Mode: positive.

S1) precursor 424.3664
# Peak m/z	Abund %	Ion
88.1138	13
89.0608	11
89.1164	1
102.1282	4
133.0856	13
146.1563	1
149.0241	4
177.1148	3
195.1230	1
239.1495	74	C10H23O6+
259.9769	6
262.9788	2
295.1174	2
301.1591	2
303.9642	3
304.0083	1
323.1651	3
323.2247	1
325.2841	1
337.2210	3
339.1544	18
364.0303	1
364.1846	1
366.1160	2
389.2748	1
407.2804	2
407.3362	34	C22H47O6+ (NH3 lost)
424.3631	100	C22H50NO6+ precursor
Annotation: Tentative composition C22H50NO6+. Elutes at 17.4 min.
Structure candidates for C22H46O6 [M+NH4]+, most likely first: Laureth-5, CCCCCCCCCCCCOCCOCCOCCOCCOCCO (0.19) | something else (0.81)

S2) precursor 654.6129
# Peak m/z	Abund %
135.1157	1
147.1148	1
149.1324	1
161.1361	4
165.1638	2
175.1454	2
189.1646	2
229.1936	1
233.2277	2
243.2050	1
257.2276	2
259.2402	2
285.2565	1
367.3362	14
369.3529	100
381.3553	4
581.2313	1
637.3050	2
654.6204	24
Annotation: Tentative composition C42H81NNaO2+. Another ion of the same compound would help confirm this. Much of the strong signal is not assigned to this ion. Elutes at 10.9 min.

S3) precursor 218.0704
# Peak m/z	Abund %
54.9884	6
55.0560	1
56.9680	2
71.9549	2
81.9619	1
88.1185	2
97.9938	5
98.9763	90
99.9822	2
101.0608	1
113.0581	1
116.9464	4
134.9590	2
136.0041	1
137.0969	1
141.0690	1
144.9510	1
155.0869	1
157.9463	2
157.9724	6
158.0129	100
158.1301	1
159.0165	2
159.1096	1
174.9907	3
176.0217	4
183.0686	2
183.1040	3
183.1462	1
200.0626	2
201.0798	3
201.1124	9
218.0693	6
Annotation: Likely calcium adduct ion: CaC7H16NO4+. Elutes at 16.8 min.

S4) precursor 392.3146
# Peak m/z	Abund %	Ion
57.0730	2
71.0874	3
113.1333	2
114.1369	1
121.0290	2
149.0236	100	C8H5O3+
150.0270	50
167.0341	12
168.0374	6
261.1485	1
262.1524	2
279.1597	4
280.1630	7
Annotation: Tentative composition C24H42NO3+. The call may need more than this one scan. Elutes at 16.5 min.

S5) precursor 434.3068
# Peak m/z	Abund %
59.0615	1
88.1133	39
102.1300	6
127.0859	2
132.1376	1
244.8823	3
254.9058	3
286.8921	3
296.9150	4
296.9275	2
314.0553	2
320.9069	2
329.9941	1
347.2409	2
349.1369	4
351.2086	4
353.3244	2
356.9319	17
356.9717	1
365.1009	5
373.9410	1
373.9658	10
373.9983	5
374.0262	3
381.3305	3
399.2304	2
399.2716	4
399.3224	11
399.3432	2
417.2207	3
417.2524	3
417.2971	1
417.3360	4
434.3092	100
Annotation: Neutral losses: H2O + NH3 to 399.2716. Fragments with one fitting formula: 88.1133 C5H14N+. No confident formula. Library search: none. Elutes at 15.6 min.

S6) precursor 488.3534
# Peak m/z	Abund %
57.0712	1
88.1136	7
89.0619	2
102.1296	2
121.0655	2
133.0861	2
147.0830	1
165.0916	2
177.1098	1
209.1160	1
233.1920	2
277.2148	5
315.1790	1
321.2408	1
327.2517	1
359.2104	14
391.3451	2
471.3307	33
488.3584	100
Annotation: Neutral losses: NH3 to 471.3307. Fragments with one fitting formula: 121.0655 C8H9O+. No confident formula. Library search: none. Elutes at 14.3 min.

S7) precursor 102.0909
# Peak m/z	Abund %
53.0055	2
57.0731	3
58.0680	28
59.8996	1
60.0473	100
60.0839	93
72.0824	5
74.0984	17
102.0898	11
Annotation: Tentative composition C5H12NO+. Much of the strong signal is not assigned to this ion. Elutes at 13.3 min.

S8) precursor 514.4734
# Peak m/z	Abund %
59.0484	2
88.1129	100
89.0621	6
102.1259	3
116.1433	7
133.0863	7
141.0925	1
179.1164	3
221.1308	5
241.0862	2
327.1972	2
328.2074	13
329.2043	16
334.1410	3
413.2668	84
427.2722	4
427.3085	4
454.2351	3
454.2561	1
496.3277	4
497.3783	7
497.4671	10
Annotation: Fragments with one fitting formula: 116.1433 C7H18N+, 88.1129 C5H14N+. No confident formula. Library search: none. Elutes at 11.5 min.

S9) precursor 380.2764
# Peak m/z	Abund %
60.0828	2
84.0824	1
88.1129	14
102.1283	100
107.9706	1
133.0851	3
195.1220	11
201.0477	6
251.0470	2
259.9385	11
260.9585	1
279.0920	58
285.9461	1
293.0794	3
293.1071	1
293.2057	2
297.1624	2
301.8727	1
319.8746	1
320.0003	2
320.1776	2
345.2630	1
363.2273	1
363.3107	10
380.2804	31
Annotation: Fragments with one fitting formula: 102.1283 C6H16N+, 88.1129 C5H14N+. No confident formula. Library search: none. Elutes at 12.3 min.

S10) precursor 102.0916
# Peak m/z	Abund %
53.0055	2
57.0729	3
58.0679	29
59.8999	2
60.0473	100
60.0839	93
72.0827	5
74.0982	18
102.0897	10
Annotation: Tentative composition C5H12NO+. Much of the strong signal is not assigned to this ion. Elutes at 12.4 min.

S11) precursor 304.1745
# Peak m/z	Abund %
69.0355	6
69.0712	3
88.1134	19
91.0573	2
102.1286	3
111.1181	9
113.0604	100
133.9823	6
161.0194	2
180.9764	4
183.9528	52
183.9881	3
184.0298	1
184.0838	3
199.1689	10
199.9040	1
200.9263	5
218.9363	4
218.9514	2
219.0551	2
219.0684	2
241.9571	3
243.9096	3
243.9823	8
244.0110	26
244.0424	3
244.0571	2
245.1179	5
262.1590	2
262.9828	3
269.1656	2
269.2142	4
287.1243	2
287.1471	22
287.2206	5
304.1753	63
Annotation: Fragments with one fitting formula: 113.0604 C6H9O2+, 111.1181 C8H15+. No confident formula. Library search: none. Elutes at 15.4 min.

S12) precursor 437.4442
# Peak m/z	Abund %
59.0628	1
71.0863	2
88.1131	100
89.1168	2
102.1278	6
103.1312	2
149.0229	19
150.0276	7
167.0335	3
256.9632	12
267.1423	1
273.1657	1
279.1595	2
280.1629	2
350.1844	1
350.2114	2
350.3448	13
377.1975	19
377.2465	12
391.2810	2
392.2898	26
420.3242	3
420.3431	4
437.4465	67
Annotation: Fragments with one fitting formula: 102.1278 C6H16N+, 88.1131 C5H14N+. Tentative formulas, best first: C28H57N2O+ 0.09. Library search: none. Elutes at 12.7 min.

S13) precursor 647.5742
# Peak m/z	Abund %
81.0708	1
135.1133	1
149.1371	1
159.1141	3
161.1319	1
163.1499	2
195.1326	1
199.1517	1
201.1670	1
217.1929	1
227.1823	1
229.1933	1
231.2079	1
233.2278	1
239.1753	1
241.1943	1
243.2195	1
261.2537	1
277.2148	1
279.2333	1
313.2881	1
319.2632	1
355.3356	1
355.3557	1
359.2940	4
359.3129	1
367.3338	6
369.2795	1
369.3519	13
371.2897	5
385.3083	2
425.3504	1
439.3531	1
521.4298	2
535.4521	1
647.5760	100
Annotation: Likely the lipid CE 18:3 (C45H74O2, [M+H]+). Elutes at 10.5 min.

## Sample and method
Organism: Rattus norvegicus
Method: RP LC-QTOF
Material: plasma
Data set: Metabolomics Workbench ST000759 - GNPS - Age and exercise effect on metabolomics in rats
Tags: Metabolomics Workbench, ST000759, MS analysis
Accession: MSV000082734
